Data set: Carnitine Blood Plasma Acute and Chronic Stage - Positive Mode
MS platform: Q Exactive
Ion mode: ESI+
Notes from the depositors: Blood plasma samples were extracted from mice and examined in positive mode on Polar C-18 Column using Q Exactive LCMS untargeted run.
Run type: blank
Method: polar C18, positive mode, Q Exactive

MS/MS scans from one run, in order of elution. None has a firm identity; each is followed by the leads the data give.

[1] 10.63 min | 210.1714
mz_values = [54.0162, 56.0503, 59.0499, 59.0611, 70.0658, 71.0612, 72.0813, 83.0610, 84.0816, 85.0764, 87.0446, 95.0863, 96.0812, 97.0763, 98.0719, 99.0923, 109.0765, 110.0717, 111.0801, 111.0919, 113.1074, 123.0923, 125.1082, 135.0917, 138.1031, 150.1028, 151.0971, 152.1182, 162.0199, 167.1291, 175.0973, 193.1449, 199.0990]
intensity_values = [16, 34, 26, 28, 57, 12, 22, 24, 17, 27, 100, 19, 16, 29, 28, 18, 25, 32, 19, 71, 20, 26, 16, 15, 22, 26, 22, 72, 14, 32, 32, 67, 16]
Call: Mass differences fit NH3 to 193.1449, C3H9N to 151.0971. Small ions: 167.1291 C8H15N4+, 152.1182 C8H14N3+, 151.0971 C6H15O4+, 150.1028 C8H12N3+, 138.1031 C7H12N3+, 135.0917 C8H11N2+, 125.1082 C7H13N2+, 123.0923 C7H11N2+, 113.1074 C6H13N2+, 111.0919 C6H11N2+, 110.0717 C5H8N3+, 109.0765 C6H9N2+, 99.0923 C5H11N2+, 97.0763 C5H9N2+, 85.0764 C4H9N2+, 83.0610 C4H7N2+, 71.0612 C3H7N2+, 59.0611 C2H7N2+.

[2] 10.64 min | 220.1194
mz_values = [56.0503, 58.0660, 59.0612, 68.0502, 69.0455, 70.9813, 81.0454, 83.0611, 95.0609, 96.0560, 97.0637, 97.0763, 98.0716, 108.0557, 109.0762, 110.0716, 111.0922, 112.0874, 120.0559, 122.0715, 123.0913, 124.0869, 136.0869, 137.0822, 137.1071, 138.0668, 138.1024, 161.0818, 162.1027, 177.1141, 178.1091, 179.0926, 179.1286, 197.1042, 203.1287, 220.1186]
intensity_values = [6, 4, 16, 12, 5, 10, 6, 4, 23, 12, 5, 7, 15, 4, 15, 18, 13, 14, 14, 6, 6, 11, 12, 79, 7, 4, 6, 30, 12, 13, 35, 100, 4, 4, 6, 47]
assignment = ["C3H6N+", "C3H8N+", "C2H7N2+", "C4H6N+", "C3H5N2+", "", "C4H5N2+", "", "C5H7N2+", "C4H6N3+", "", "C5H9N2+", "C4H8N3+", "C5H6N3+", "C6H9N2+", "C5H8N3+", "C6H11N2+", "C5H10N3+", "C6H6N3+", "C6H8N3+ (loss of C4H6N2O)", "C7H11N2+ (loss of C3H3N3O)", "C6H10N3+ (loss of C4H4N2O)", "C7H10N3+ (loss of C3H4N2O)", "C6H9N4+ (loss of C4H5NO)", "C8H13N2+ (loss of C2HN3O)", "", "C7H12N3+ (loss of C3H2N2O)", "C8H9N4+ (loss of C2H5NO)", "C9H12N3+ (loss of CH2N2O)", "", "C8H12N5+ (loss of C2H2O)", "C8H11N4O+ (loss of C2H3N)", "", "", "", "C10H14N5O+ precursor"]
Call: Best ion formula, uncertain: C10H14N5O+. A better scan would help confirm this.

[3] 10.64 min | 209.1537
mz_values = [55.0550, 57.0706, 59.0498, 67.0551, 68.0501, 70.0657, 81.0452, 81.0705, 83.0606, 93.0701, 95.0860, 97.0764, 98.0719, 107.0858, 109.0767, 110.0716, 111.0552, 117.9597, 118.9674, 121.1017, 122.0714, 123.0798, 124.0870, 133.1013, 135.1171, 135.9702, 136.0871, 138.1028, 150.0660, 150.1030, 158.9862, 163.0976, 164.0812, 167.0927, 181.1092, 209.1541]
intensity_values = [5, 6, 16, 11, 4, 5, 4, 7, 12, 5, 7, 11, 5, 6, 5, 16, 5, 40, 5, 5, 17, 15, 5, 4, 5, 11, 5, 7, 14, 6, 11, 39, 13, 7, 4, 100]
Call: Small ions: 150.1030 C8H12N3+, 138.1028 C7H12N3+, 136.0871 C7H10N3+, 135.1171 C10H15+, 133.1013 C10H13+, 121.1017 C9H13+, 107.0858 C8H11+, 95.0860 C7H11+, 93.0701 C7H9+, 81.0705 C6H9+, 67.0551 C5H7+, 59.0498 C3H7O+, 57.0706 C4H9+, 55.0550 C4H7+.

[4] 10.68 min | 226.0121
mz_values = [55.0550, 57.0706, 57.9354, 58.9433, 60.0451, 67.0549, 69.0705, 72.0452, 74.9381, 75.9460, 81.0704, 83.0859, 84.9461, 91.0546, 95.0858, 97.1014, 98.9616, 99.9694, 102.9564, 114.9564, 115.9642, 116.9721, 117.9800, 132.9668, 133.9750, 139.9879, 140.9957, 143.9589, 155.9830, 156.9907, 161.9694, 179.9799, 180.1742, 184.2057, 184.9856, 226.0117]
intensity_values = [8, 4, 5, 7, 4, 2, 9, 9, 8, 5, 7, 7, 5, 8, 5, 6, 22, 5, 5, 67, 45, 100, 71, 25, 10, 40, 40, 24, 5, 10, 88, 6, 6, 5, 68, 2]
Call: Likely inorganic or metal-containing ion.

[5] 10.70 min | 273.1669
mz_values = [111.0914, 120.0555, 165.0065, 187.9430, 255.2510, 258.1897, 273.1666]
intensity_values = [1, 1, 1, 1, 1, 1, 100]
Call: Composition C12H26NaO5+; not identified further. This ion alone may not settle the call.

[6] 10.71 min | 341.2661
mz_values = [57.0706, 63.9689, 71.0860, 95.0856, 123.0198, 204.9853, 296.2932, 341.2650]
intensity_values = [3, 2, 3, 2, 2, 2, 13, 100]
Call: Small ions: 95.0856 C7H11+, 71.0860 C5H11+, 57.0706 C4H9+.

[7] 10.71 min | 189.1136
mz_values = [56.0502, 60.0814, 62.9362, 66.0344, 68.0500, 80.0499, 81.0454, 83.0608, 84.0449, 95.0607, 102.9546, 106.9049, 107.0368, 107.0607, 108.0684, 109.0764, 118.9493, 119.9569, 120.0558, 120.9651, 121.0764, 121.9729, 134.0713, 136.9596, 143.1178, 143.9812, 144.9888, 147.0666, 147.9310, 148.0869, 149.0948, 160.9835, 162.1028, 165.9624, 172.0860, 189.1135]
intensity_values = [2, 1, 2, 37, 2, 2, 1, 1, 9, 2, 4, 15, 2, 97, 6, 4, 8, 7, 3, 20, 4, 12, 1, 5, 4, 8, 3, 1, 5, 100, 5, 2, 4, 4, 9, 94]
assignment = ["", "", "", "C4H4N+", "", "", "", "", "", "", "", "", "", "C6H7N2+ (loss of C4H6N2)", "", "", "", "", "", "", "", "", "", "", "", "", "", "", "", "C8H10N3+ (loss of C2H3N)", "", "", "", "", "", "C10H13N4+ precursor"]
Call: Composition C10H13N4+; not identified further. A better scan would help confirm this.

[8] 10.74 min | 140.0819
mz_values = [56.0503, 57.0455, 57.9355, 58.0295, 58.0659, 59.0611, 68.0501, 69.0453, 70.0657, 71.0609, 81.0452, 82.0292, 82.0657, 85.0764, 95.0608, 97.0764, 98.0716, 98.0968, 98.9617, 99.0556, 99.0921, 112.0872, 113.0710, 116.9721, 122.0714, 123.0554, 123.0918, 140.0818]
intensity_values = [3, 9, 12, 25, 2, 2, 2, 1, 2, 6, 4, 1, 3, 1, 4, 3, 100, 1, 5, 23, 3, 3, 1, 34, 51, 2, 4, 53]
assignment = ["", "C2H5N2+ (loss of C4H5NO)", "", "C2H4NO+ (loss of C4H6N2)", "", "", "", "", "", "C3H7N2+ (loss of C3H3NO)", "", "", "", "", "C5H7N2+ (loss of CH3NO)", "", "C4H8N3+ (loss of C2H2O)", "", "", "C4H7N2O+ (loss of C2H3N)", "", "", "", "", "C6H8N3+ (loss of H2O)", "", "", "C6H10N3O+ precursor"]
Call: C6H10N3O+; most likely C6H9N3O as [M+H]+. No structure assigned.
